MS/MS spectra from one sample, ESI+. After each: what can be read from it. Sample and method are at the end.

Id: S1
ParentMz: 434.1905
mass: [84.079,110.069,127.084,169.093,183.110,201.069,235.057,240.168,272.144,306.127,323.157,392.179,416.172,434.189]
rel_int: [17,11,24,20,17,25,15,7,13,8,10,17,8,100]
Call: Losses from the precursor: H2O to 416.172. Ion C17H32N5O4S2+, likely [M+H]+ of C17H31N5O4S2; structure open. A better scan would help confirm this. (p = 0.81). Observed at 0.4 min.

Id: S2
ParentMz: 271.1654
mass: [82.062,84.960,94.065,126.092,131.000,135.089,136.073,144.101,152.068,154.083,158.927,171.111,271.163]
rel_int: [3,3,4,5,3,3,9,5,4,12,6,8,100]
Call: Ion C13H23N2O4+, likely [M+H]+ of C13H22N2O4; structure open. A better scan would help confirm this. (p = 0.72). Observed at 1.9 min.

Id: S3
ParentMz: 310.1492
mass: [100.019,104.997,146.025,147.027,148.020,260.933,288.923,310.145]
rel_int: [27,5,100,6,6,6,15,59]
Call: Peaks explained: 148.020 C8H6NS+, 146.025 C5H8NO2S+, 100.019 C4H6NS+. Ion formula probably C16H24NO3S+. (p = 0.51). Observed at 2.3 min.
Candidates for C16H23NO3S [M+H]+, with the chance of each: CCC(C)(C)c1ccc(OCC2NC(C(=O)O)CS2)cc1, p=0.16 | Cc1ccc(C(C)(C)C)c(OCC2NC(C(=O)O)CS2)c1, p=0.06 | not listed, p=0.78

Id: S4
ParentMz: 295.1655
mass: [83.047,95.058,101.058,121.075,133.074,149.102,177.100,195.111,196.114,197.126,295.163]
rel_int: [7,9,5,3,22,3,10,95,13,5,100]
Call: Fragments: 195.111 C10H15N2O2+, 177.100 C10H13N2O+, 133.074 C8H9N2+, 95.058 C5H7N2+. Ion formula probably C15H23N2O4+. (p = 0.61). Observed at 2.3 min.

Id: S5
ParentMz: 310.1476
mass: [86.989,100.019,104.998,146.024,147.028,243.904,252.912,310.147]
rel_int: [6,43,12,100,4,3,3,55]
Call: Tentative formulas, best first: C16H24NO3S+ (87% of fragment height). If right, neutral C16H23NO3S, [M+H]+. Under C16H24NO3S+: assigned ions: 146.024 C5H8NO2S+, 104.998 C3H5O2S+, 100.019 C4H6NS+. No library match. Observed at 2.3 min.

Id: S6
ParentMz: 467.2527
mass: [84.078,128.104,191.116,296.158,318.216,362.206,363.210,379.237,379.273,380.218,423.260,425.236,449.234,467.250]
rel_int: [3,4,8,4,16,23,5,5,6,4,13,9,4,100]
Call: Losses from the precursor: H2O to 449.234, C2H2O to 425.236, CO2 to 423.260. Peaks explained: 425.236 C20H33N4O6+, 362.206 C19H28N3O4+, 318.216 C18H28N3O2+. Ion formula probably C22H35N4O7+. (p = 0.58). Observed at 2.5 min.
Candidates for C22H34N4O7 [M+H]+, with the chance of each: CC(=O)NC(CCCCN=c1ccn(CCCCC(NC(C)=O)C(=O)O)c(C)c1O)C(=O)O, p=0.23 | not listed, p=0.77

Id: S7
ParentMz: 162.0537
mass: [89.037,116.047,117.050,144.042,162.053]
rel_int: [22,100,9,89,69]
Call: Losses from the precursor: H2O to 144.042, CH2O2 to 116.047. Ion C9H8NO2+, likely [M+H]+ of C9H7NO2; structure open. A better scan would help confirm this. (p = 0.89). Observed at 2.6 min.
Candidates for C9H7NO2 [M+H]+, with the chance of each: 2,4-Quinolinediol, Oc1cc(O)c2ccccc2n1, p=0.18 | 2,8-Quinolinediol, O=c1ccc2cccc(O)c2[nH]1, p=0.05 | quinoline-2,6-diol, Oc1ccc2nc(O)ccc2c1, p=0.04 | 7-hydroxy-1H-quinolin-2-one, O=c1ccc2ccc(O)cc2[nH]1, p=0.03 | not listed, p=0.70

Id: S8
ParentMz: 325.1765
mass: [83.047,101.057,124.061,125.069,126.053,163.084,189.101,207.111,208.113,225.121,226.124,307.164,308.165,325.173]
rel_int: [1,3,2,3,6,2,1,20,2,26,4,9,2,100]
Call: Ion C16H25N2O5+, likely [M+H]+ of C16H24N2O5; structure open. A better scan would help confirm this. (p = 0.72). Observed at 2.7 min.

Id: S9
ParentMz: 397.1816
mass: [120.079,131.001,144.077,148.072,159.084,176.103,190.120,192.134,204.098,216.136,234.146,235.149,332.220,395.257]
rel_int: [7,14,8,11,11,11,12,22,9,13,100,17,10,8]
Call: Main product ions: 234.146 C14H20NO2+, 216.136 C14H18NO+, 192.134 C12H18NO+. Ion formula probably C19H29N2O5S+. (p = 0.81). Observed at 3.7 min.

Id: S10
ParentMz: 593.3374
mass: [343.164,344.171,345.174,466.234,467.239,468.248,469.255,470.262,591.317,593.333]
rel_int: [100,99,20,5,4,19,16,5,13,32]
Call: Main product ions: 469.255 C28H37O6+, 466.234 C31H32NO3+, 344.171 C22H22N3O+. Ion C33H45N4O6+, likely [M+H]+ of C33H44N4O6; structure open. (p = 0.88). Observed at 4.1 min.
Candidates for C33H44N4O6 [M+H]+, with the chance of each: CCC1=C(C)C(=O)NC1CC1=NC(=Cc2[nH]c(CC3NC(=O)C(CC)C3C)c(C)c2CCC(=O)O)C(CCC(=O)O)=C1C (in silico), p=0.12 | CCC=C(C)C(Cc1[nH]c(C=C2N=C(CC3NC(=O)C(C)=C3CC)C(C)=C2CCC(=O)O)c(CCC(=O)O)c1C)NC=O, p=0.04 | not listed, p=0.84

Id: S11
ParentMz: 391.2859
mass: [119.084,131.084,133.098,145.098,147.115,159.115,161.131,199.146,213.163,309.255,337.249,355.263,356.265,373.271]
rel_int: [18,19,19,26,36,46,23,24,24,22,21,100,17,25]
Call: Losses from the precursor: H2O to 373.271, 3 H2O to 337.249. Fragment formulas: 159.115 C12H15+, 147.115 C11H15+, 145.098 C11H13+. Ion C24H39O4+, likely [M+H]+ of C24H38O4; structure open. (p = 0.78). Observed at 5.5 min.
Candidates, with the chance of each: CC(CCC(=O)O)C1CCC2C3CC(=O)C4CC(O)CCC4(C)C3CCC12C as [M+H]+, p=0.16 | 3beta,7beta-Dihydroxychol-5-en-24-oic Acid, CC(CCC(=O)O)C1CCC2C3C(O)C=C4CC(O)CCC4(C)C3CCC12C as [M+H]+, p=0.06 | Muricholic acid, CC(CCC(=O)O)C1CCC2C3C(O)C(O)C4CC(O)CCC4(C)C3CCC12C as [M+H-H2O]+, p=0.04 | 12alpha-hydroxy-3-oxo-5beta-cholan-24-oate, CC(CCC(=O)O)C1CCC2C3CCC4CC(=O)CCC4(C)C3CC(O)C12C as [M+H]+, p=0.04 | not listed, p=0.70

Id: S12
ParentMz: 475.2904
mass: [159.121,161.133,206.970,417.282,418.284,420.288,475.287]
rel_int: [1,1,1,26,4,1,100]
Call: Tentatively CCCCCCCCOCCOCCOCCOCCOCCOCCOCC(=O)O (C22H44O9, [M+Na]+). (p = 0.62). Observed at 5.9 min.
Candidates for C22H44O9 [M+Na]+, with the chance of each: CCCCCCCCOCCOCCOCCOCCOCCOCCOCC(=O)O, p=0.62 | not listed, p=0.38

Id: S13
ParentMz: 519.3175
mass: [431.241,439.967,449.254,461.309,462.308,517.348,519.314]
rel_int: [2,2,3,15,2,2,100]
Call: Tentatively CCCCCCCCOCCOCCOCCOCCOCCOCCOCCOCC(=O)O (C24H48O10, [M+Na]+). A better scan would help confirm this. (p = 0.54). Observed at 5.9 min.
Candidates for C24H48O10 [M+Na]+, with the chance of each: CCCCCCCCOCCOCCOCCOCCOCCOCCOCCOCC(=O)O, p=0.54 | not listed, p=0.46

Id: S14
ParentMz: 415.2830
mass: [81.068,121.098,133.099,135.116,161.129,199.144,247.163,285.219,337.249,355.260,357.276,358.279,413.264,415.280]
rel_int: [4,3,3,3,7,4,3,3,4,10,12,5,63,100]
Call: Main product ions: 285.219 C20H29O+, 247.163 C14H24NaO2+, 135.116 C10H15+. The ion is C24H40NaO4+. Observed at 6.0 min.

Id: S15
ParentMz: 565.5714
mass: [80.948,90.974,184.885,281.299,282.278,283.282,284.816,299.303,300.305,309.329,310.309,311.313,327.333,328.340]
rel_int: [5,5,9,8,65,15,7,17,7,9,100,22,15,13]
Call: Tentatively N-[2-(hexadecanoylamino)ethyl]octadecanamide, CCCCCCCCCCCCCCCCCC(=O)NCCNC(=O)CCCCCCCCCCCCCCC or a related isomer (C36H72N2O2, [M+H]+). A better scan would help confirm this. (p = 0.65). Observed at 9.7 min.
Candidates for C36H72N2O2 [M+H]+, with the chance of each: N-[2-(hexadecanoylamino)ethyl]octadecanamide, CCCCCCCCCCCCCCCCCC(=O)NCCNC(=O)CCCCCCCCCCCCCCC, p=0.65 | not listed, p=0.35

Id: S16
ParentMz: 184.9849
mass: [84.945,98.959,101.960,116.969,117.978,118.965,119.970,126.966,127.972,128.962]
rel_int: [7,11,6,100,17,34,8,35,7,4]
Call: Reads as inorganic or metal-containing ion. (p = 0.80). Observed at 10.4 min.

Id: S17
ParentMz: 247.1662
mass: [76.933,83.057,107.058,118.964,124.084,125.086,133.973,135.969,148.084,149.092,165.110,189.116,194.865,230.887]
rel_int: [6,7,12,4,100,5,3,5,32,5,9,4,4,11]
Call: Peaks explained: 148.084 C8H10N3+, 124.084 C6H10N3+. Ion formula probably C12H19N6+. (p = 0.74). Observed at 10.4 min.

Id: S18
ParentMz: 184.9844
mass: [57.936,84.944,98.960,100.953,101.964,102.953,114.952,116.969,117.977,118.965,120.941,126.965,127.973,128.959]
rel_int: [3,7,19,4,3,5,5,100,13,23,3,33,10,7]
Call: Reads as inorganic or metal-containing ion. (p = 0.80). Observed at 10.5 min.

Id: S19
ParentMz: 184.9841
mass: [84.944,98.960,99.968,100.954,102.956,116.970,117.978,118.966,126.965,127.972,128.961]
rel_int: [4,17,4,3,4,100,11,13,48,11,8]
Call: Reads as inorganic or metal-containing ion. (p = 0.80). Observed at 10.6 min.

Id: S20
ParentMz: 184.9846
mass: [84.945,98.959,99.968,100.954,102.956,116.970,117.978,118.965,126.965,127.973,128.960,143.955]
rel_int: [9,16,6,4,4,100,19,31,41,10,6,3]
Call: Reads as inorganic or metal-containing ion. (p = 0.80). Observed at 10.7 min.

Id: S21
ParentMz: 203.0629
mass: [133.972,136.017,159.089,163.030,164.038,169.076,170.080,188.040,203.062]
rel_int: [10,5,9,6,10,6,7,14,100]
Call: The ion is C11H11N2S+. A better scan would help confirm this. (p = 0.94). Observed at 12.0 min.
Candidates for C11H10N2S [M+H]+, with the chance of each: 1,6-dimethyl-[1,3]thiazolo[3,2-a]benzimidazole, Cc1ccc2c(c1)nc1scc(C)n12, p=0.10 | Cc1ccc2nc3scc(C)n3c2c1 (in silico), p=0.04 | not listed, p=0.86

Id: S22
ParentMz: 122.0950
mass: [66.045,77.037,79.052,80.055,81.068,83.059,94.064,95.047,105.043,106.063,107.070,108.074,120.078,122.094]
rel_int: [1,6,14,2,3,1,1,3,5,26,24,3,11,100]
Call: Losses from the precursor: C2H7N to 77.037. Main product ions: 106.063 C7H8N+, 79.052 C6H7+, 77.037 C6H5+. Ion C8H12N+, likely [M+H]+ of C8H11N; structure open. (p = 0.89). Observed at 12.1 min.
Candidates for C8H11N [M+H]+, with the chance of each: 2,4,6-Trimethylpyridine, Cc1cc(C)nc(C)c1, p=0.21 | 3,5-Xylidine, Cc1cc(C)cc(N)c1, p=0.04 | 2,3-Xylidine, Cc1cccc(N)c1C, p=0.03 | 2,4-Dimethylaniline, Cc1ccc(N)c(C)c1, p=0.03 | not listed, p=0.69

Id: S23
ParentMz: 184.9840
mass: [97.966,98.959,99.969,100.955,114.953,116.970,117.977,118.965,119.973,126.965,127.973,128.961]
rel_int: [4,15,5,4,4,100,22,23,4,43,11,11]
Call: Reads as inorganic or metal-containing ion. (p = 0.80). Observed at 12.2 min.

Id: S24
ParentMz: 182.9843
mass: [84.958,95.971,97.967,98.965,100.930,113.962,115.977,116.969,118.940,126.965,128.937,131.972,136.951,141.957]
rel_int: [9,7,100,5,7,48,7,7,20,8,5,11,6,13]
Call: Reads as inorganic or metal-containing ion. (p = 0.80). Observed at 12.3 min.

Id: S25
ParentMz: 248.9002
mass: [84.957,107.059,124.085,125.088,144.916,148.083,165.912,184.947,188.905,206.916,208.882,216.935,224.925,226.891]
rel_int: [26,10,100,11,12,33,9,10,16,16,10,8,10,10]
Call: Reads as inorganic or metal-containing ion. (p = 0.80). Observed at 12.4 min.

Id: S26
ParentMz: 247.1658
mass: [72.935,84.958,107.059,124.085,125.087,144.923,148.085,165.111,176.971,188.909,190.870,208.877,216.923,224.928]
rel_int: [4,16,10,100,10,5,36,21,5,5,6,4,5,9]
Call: Ion formula probably C12H19N6+. A better scan would help confirm this. (p = 0.88). Observed at 12.4 min.

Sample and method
Species: Mus musculus
Instrument: maXis
Run details: genotype: TH-Cre; treatment: activating DREADD virus with C21; time: day 5 of C21; material: feces
